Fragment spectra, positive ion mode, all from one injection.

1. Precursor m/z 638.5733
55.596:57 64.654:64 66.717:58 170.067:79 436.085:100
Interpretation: Best ion formula, uncertain: C39H76NO5+. A better scan would help confirm this. Some main peaks are unassigned, so the spectrum may be mixed.

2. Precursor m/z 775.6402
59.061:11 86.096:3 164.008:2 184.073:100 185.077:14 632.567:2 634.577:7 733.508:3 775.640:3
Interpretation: [M+H]+ of PC O-36:1, C44H88NO7P. What was isolated is the M+1 isotope of that ion.

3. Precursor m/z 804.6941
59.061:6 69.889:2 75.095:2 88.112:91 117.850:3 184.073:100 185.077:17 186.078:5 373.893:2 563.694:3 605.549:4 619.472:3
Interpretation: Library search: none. No formula scored well. Small ions: 88.112 C5H14N+, 59.061 C2H7N2+.

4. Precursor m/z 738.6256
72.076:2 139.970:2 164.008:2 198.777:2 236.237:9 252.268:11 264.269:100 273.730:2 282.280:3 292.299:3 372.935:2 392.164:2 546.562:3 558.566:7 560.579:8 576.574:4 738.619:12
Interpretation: Likely the lipid HexCer 38:1;O2 (C44H85NO8, [M+H-H2O]+).
Assigned peaks: 236.237 C16H30N+ | 252.268 C17H34N+ | 264.269 C18H34N+ | 560.579 C38H74NO+ | 738.619 precursor

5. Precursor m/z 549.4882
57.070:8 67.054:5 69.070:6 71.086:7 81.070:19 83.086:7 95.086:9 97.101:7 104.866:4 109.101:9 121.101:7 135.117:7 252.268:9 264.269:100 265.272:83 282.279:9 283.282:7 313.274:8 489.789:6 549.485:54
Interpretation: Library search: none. No formula scored well. Small ions: 135.117 C10H15+, 121.101 C9H13+, 109.101 C8H13+, 97.101 C7H13+, 95.086 C7H11+, 83.086 C6H11+, 81.070 C6H9+, 71.086 C5H11+, 69.070 C5H9+, 67.054 C5H7+, 57.070 C4H9+.

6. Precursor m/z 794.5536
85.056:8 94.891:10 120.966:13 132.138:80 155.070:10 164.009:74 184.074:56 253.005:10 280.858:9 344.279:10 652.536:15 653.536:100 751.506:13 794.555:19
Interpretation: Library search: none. No formula scored well. Precursor loses C2H8NO4P to 653.536. Small ions: 155.070 C8H11O3+, 132.138 C7H18NO+.

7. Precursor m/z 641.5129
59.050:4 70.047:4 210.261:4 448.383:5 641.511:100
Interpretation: The ion is C39H70NaO5+. This ion alone may not settle the call.

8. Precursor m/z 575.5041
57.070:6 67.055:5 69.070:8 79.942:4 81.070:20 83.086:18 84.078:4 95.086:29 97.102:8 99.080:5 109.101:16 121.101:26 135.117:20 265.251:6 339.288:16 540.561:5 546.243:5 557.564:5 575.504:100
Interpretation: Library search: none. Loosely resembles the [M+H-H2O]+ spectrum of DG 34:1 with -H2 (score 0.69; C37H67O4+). Formula candidates: C37H67O4+ (70% of fragment height). The first would be C37H66O4 as [M+H]+. Assuming C37H67O4+: main product ions: 135.117 C10H15+, 121.101 C9H13+, 109.101 C8H13+, 99.080 C6H11O+, 97.102 C7H13+, 95.086 C7H11+, 83.086 C6H11+, 81.070 C6H9+, 69.070 C5H9+, 67.055 C5H7+, 57.070 C4H9+.

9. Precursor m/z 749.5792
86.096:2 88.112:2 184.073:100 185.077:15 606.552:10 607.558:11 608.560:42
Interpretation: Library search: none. Formula candidates: C40H82N2O8P+ (100% of fragment height). Precursor loses C2H8NO4P to 608.560.

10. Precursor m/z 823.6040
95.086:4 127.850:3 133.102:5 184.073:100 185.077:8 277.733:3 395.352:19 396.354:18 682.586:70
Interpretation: Best ion formula, uncertain: C47H85NO8P+. Class: Glycerophospholipids. What was isolated is the M+1 isotope of that ion.

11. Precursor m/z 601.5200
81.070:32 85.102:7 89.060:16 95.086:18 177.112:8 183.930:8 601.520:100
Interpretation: Best ion formula, uncertain: C39H69O4+.
Assigned peaks: 81.070 C6H9+ | 85.102 C6H13+ | 95.086 C7H11+ | 601.520 precursor

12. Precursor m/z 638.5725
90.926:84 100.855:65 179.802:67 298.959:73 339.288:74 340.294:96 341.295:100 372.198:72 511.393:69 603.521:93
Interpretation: Best ion formula, uncertain: C39H76NO5+. Some main peaks are unassigned, so the spectrum may be mixed.

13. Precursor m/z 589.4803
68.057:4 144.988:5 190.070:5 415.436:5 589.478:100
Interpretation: The ion is C35H66NaO5+. This ion alone may not settle the call.

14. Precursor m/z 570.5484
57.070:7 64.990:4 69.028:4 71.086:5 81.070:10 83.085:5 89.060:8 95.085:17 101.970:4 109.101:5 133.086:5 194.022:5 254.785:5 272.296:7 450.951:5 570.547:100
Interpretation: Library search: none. No formula scored well. Small ions: 133.086 C6H13O3+, 109.101 C8H13+, 95.085 C7H11+, 89.060 C4H9O2+, 83.085 C6H11+, 81.070 C6H9+, 71.086 C5H11+, 57.070 C4H9+. Possible markers: 133.086 (polyethylene glycol unit), 89.060 (polyethylene glycol unit).

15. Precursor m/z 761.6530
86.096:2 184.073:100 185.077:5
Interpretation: Likely formula C43H89N2O6P ([M+H]+, ion C43H90N2O6P+).
Assigned peaks: 184.073 C5H15NO4P+

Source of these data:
Organism or sample type: Homo sapiens
Mass spectrometer: Thermo Q Exactive Orbitrap
Study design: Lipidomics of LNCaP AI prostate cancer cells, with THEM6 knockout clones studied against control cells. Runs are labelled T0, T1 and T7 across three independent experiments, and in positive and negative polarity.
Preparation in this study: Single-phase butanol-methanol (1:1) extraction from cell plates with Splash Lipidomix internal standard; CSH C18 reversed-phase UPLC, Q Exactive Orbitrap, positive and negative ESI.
Strain: LNCaP AI
Material: LNCaP AI cells
Method: positive polarity, reversed-phase C18
Extract: butanol-methanol (1:1)
Project: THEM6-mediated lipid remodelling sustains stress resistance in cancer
